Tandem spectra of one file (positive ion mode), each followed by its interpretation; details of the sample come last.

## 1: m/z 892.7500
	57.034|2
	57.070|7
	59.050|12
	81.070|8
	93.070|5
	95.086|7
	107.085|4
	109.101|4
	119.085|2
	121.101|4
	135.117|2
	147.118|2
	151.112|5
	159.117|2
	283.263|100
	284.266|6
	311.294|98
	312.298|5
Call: Likely CCCCCCCCCCCCCCCCCC(=O)OCCOCCOCCOCCOCCOCCOCCOCCOC(=O)CCCCCCCCCCCCCCC or a close isomer (C50H98O11, [M+NH4]+). Estimated probability 0.72. Observed at 405 s.
Peak assignments: m/z 311.294 C20H39O2+ | m/z 283.263 C18H35O2+ | m/z 151.112 C10H15O+ | m/z 109.101 C8H13+ | m/z 107.085 C8H11+ | m/z 95.086 C7H11+ | m/z 93.070 C7H9+ | m/z 81.070 C6H9+ | m/z 59.050 C3H7O+ | m/z 57.070 C4H9+
Structure candidates for C50H98O11 [M+NH4]+, most likely first: 72% CCCCCCCCCCCCCCCCCC(=O)OCCOCCOCCOCCOCCOCCOCCOCCOC(=O)CCCCCCCCCCCCCCC | 28% none of these

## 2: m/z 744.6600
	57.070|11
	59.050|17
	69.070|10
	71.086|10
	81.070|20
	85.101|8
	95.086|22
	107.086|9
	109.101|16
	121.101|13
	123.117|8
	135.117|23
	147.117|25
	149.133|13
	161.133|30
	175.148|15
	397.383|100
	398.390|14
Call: Fragments with one fitting formula: 161.133 C12H17+, 149.133 C11H17+, 147.117 C11H15+, 135.117 C10H15+, 123.117 C9H15+, 109.101 C8H13+, 107.086 C8H11+, 95.086 C7H11+, 85.101 C6H13+, 81.070 C6H9+, 71.086 C5H11+, 69.070 C5H9+, 59.050 C3H7O+, 57.070 C4H9+. Formula: undetermined. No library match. Observed at 432 s.

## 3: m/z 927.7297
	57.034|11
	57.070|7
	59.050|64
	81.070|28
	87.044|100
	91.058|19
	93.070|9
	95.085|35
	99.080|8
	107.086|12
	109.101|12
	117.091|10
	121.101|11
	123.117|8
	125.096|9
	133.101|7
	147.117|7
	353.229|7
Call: Tentative composition C57H99O9+. Observed at 440 s.
Peak assignments: m/z 353.229 C27H29+ | m/z 147.117 C11H15+ | m/z 123.117 C9H15+ | m/z 117.091 C6H13O2+ | m/z 109.101 C8H13+ | m/z 107.086 C8H11+ | m/z 99.080 C6H11O+ | m/z 95.085 C7H11+ | m/z 93.070 C7H9+ | m/z 87.044 C4H7O2+ | m/z 81.070 C6H9+ | m/z 59.050 C3H7O+ | m/z 57.070 C4H9+ | m/z 57.034 C3H5O+

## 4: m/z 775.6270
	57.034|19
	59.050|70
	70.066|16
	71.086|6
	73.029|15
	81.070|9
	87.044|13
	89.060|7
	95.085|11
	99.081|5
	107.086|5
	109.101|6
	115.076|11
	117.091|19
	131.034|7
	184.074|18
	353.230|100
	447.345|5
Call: Fragments with one fitting formula: 115.076 C6H11O2+, 109.101 C8H13+, 99.081 C6H11O+, 95.085 C7H11+, 89.060 C4H9O2+, 87.044 C4H7O2+, 81.070 C6H9+, 73.029 C3H5O2+, 71.086 C5H11+, 70.066 C4H8N+, 59.050 C3H7O+, 57.034 C3H5O+. Possible markers: 70.066 (proline immonium). Formula: undetermined. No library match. Observed at 444 s.

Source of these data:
Sample origin: Homo sapiens
MS platform: Q Exactive
Run details: material: anal region; clinical group: healthy; method: C18 positive ESI, Q Exactive; extract: ethanol-water (9:1)
Title: Amerindians UrbanizationGradient
Repository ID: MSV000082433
